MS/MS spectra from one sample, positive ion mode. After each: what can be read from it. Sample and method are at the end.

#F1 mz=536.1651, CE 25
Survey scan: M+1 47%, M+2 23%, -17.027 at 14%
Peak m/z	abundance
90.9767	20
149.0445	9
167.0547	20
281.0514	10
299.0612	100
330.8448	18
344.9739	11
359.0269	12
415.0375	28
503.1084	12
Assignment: Reads as siloxane background ion. Confidence 0.95. Retention 1349 s.

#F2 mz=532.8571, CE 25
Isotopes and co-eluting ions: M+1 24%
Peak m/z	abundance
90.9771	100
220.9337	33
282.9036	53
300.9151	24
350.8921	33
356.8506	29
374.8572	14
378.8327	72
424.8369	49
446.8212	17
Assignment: Reads as inorganic or metal-containing ion. Confidence 0.80. Retention 1349 s.

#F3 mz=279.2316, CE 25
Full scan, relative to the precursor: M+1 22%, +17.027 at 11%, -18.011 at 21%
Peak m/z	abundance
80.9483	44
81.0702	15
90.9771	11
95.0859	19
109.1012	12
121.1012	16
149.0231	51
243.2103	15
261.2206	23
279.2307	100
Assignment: The ion is C18H31O2+. Class: Fatty Acyls. Confidence 1.00. Retention 1349 s.
Peaks:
  81.0702 = C6H9+
  95.0859 = C7H11+
  109.1012 = C8H13+
  121.1012 = C9H13+
  243.2103 = C18H27+
  261.2206 = C18H29O+
  279.2307 = C18H31O2+ precursor

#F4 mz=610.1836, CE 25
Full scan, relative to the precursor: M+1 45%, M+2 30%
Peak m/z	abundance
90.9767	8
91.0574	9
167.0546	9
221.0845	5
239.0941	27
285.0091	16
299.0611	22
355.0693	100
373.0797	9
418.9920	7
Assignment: Reads as siloxane background ion. Confidence 0.95. Retention 1350 s.

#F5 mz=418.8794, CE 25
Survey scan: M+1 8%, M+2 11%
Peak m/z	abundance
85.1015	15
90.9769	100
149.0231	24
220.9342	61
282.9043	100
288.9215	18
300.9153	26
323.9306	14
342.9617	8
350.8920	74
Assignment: Reads as inorganic or metal-containing ion. Confidence 0.80. Retention 1350 s.

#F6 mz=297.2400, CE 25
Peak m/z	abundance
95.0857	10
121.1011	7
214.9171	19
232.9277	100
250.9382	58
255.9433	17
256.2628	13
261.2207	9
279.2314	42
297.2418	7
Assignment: Mass differences fit H2O to 279.2314. By mass alone: 95.0857 C7H11+. No formula scored well. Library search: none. The spectrum may be mixed. Retention 1350 s.

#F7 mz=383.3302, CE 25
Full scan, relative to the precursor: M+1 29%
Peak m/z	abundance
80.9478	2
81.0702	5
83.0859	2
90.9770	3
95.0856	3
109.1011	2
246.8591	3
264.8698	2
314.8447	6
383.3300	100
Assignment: Best ion formula, uncertain: C27H43O+. This spectrum alone may not be enough to confirm it. Retention 1350 s.

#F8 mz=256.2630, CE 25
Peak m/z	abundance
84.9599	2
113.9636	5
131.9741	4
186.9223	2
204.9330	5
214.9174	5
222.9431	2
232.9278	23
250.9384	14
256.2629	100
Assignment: The ion is C16H34NO+. Another ion of the same compound would help confirm this. The spectrum may be mixed. Retention 1350 s.

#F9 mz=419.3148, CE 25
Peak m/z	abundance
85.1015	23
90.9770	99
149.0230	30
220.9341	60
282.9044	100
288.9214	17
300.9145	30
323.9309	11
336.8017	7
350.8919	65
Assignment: The ion is C26H43O4+. Much of the strong signal is not assigned to this ion. The spectrum may be mixed. Retention 1350 s.

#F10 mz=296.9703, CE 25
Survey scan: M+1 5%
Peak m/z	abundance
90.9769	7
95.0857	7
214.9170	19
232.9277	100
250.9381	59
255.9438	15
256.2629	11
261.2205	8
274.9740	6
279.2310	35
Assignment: By mass alone: 95.0857 C7H11+. No formula scored well. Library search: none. Retention 1351 s.

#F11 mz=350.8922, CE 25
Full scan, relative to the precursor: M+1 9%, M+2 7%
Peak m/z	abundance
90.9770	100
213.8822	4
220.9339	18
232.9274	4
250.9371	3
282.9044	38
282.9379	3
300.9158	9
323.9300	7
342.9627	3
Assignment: Reads as inorganic or metal-containing ion. Confidence 0.80. Retention 1351 s.

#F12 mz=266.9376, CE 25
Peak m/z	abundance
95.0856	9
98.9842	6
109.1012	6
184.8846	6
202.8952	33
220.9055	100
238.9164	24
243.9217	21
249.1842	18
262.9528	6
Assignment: Reads as inorganic or metal-containing ion. This scan alone may not settle the call. Confidence 0.78. The spectrum may be mixed. Retention 1351 s.

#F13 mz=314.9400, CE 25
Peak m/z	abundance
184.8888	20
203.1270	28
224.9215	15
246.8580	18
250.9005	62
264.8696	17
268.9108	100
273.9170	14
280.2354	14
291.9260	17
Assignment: Reads as inorganic or metal-containing ion. Confidence 0.65. Retention 1351 s.

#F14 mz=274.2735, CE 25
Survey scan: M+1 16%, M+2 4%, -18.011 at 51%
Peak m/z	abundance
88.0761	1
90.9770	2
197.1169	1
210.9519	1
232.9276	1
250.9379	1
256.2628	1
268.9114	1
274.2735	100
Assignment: The ion is C16H36NO2+. Retention 1352 s.

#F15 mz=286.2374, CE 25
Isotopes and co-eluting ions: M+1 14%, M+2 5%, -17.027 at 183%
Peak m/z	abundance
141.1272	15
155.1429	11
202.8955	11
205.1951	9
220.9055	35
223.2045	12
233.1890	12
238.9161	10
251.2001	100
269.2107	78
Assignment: C16H32NO3+; most likely C16H28O3 as [M+NH4]+. No structure assigned. Confidence 0.83. Retention 1352 s.
Peaks:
  141.1272 = C9H17O+
  155.1429 = C10H19O+
  205.1951 = C15H25+
  251.2001 = C16H27O2+
  269.2107 = C16H29O3+

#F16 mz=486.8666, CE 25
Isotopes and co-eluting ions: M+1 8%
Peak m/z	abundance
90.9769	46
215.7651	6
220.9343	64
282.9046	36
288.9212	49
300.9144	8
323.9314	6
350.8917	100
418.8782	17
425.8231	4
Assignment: Reads as inorganic or metal-containing ion. Confidence 0.80. Retention 1352 s.

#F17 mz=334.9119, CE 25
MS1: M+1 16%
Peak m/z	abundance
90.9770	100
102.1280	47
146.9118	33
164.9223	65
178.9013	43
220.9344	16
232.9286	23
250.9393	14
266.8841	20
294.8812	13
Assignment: Reads as inorganic or metal-containing ion. Confidence 0.80. Retention 1352 s.

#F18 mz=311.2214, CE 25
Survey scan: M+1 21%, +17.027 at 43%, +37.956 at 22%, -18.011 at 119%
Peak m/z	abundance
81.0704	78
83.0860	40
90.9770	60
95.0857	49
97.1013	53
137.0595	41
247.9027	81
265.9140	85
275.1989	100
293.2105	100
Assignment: Best ion formula, uncertain: C18H31O4+. Confidence 0.80. Retention 1352 s.
Peaks:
  81.0704 = C6H9+
  83.0860 = C6H11+
  95.0857 = C7H11+
  97.1013 = C7H13+
  137.0595 = C8H9O2+
  293.2105 = C18H29O3+

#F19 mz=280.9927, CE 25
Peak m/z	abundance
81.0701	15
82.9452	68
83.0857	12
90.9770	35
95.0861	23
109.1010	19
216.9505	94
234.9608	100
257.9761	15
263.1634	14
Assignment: No formula scored well. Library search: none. The spectrum may be mixed. Retention 1352 s.

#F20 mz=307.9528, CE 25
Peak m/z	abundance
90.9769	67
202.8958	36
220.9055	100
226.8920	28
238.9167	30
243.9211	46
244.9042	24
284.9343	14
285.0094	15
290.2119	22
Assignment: Reads as inorganic or metal-containing ion. Confidence 0.80. The spectrum may be mixed. Retention 1352 s.

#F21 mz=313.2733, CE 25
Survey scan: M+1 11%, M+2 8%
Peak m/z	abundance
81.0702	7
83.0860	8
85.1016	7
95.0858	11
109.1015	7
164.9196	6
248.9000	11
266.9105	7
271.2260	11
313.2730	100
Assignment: Probably MG 16:0, C19H38O4, as [M+H-H2O]+. Confidence 0.71. Retention 1353 s.
Peaks:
  81.0702 = C6H9+
  83.0860 = C6H11+
  85.1016 = C6H13+
  95.0858 = C7H11+
  109.1015 = C8H13+
  271.2260 = C16H31O3+
  313.2730 = C19H37O3+ precursor

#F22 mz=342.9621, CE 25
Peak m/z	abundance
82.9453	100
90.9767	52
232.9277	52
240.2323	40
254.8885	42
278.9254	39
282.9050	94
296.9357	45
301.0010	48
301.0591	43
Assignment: Reads as inorganic or metal-containing ion. Confidence 0.80. Retention 1353 s.

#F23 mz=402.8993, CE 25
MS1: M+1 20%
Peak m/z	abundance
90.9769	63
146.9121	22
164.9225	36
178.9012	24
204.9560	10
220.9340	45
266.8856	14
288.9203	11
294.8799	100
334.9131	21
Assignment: Reads as inorganic or metal-containing ion. Confidence 0.80. Retention 1353 s.

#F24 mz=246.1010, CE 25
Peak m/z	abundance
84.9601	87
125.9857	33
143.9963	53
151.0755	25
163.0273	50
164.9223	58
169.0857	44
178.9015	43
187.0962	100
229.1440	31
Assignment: By mass alone: 151.0755 C9H11O2+. No formula scored well. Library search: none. The spectrum may be mixed. Retention 1353 s.

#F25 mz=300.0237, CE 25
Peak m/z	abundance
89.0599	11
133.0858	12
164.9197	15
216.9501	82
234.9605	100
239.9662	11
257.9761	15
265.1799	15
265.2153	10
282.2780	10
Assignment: By mass alone: 89.0599 C4H9O2+. No formula scored well. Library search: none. The spectrum may be mixed. Retention 1353 s.

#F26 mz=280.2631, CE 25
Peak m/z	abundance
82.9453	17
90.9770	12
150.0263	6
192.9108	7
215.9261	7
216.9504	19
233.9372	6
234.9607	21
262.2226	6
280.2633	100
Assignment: Best ion formula, uncertain: C18H34NO+. Another ion of the same compound would help confirm this. The spectrum may be mixed. Retention 1354 s.

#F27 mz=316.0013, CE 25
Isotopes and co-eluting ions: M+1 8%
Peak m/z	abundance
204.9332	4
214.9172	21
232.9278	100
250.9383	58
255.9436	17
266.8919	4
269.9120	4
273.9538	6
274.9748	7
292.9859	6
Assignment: Reads as inorganic or metal-containing ion. Confidence 0.80. Retention 1354 s.

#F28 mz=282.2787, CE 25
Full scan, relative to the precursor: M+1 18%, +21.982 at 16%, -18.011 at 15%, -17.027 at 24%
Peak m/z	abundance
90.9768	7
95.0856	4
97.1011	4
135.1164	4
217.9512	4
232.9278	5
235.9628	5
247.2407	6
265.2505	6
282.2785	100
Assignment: The ion is C18H36NO+. May be an in-source fragment. Retention 1355 s.

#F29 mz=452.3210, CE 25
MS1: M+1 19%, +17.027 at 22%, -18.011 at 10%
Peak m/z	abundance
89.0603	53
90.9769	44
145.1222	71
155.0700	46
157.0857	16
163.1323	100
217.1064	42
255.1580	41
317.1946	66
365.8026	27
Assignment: Likely Bis[2-(2-butoxyethoxy)ethyl] hexandioate, CCCCOCCOCCOC(=O)CCCCC(=O)OCCOCCOCCCC or a close isomer (C22H42O8, [M+NH4]+). Confidence 0.88. Retention 1355 s.
Chance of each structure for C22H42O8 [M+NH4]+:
  0.34 Bis[2-(2-butoxyethoxy)ethyl] hexandioate, CCCCOCCOCCOC(=O)CCCCC(=O)OCCOCCOCCCC
  0.04 bis[2-(2-butoxyethoxy)ethyl] 2-propylpropanedioate, CCCCOCCOCCOC(=O)C(CCC)C(=O)OCCOCCOCCCC
  0.04 bis[2-[2-(2-methylpropoxy)ethoxy]ethyl] hexanedioate, CC(C)COCCOCCOC(=O)CCCCC(=O)OCCOCCOCC(C)C
  0.03 bis[2-(2-butoxyethoxy)ethyl] 3-methylpentanedioate, CCCCOCCOCCOC(=O)CC(C)CC(=O)OCCOCCOCCCC
  0.55 other
Peaks:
  89.0603 = C4H9O2+
  145.1222 = C8H17O2+
  155.0700 = C8H11O3+
  157.0857 = C8H13O3+
  163.1323 = C8H19O3+
  217.1064 = C10H17O5+

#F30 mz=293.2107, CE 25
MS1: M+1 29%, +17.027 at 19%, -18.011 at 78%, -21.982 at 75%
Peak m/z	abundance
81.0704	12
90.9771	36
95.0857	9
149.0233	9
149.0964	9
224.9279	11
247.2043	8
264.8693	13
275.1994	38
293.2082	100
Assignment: By mass alone: 149.0964 C10H13O+, 95.0857 C7H11+, 81.0704 C6H9+. No formula scored well. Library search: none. Retention 1355 s.

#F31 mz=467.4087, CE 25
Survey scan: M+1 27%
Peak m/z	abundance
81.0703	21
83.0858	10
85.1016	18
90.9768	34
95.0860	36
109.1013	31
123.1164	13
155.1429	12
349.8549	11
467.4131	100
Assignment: By mass alone: 155.1429 C10H19O+, 123.1164 C9H15+, 109.1013 C8H13+, 95.0860 C7H11+, 85.1016 C6H13+, 83.0858 C6H11+, 81.0703 C6H9+. No formula scored well. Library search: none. Retention 1355 s.

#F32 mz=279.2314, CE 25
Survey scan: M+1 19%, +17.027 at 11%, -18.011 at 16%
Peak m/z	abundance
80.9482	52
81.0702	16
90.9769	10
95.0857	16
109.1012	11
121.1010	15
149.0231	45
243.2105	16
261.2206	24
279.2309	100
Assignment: The ion is C18H31O2+. Class: Fatty Acyls. Confidence 1.00. Retention 1356 s.
Peaks:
  81.0702 = C6H9+
  95.0857 = C7H11+
  109.1012 = C8H13+
  121.1010 = C9H13+
  243.2105 = C18H27+
  261.2206 = C18H29O+
  279.2309 = C18H31O2+ precursor

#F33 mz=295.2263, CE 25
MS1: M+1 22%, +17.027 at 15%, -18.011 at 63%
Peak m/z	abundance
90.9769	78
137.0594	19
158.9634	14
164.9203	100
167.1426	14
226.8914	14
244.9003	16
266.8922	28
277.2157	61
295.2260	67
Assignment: C18H31O3+; most likely C18H30O3 as [M+H]+. No structure assigned. Much of the strong signal is not assigned to this ion. Retention 1356 s.

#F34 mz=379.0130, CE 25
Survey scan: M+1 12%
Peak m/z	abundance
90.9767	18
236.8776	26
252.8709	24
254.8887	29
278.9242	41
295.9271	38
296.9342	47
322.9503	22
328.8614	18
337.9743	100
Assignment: Reads as inorganic or metal-containing ion. Confidence 0.80. Retention 1356 s.

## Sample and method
Organism: Homo sapiens
MS platform: ABI Sciex 6600 TripleTOF
This injection: genotype: circLARP2 knockout; strain: PLC/PRF/5 (PLC) hepatocellular carcinoma cell line; material: Cultured cells; chromatography: HILIC; ACQUITY UPLC BEH Amide (100 x 2.1mm,1.7um)
Study: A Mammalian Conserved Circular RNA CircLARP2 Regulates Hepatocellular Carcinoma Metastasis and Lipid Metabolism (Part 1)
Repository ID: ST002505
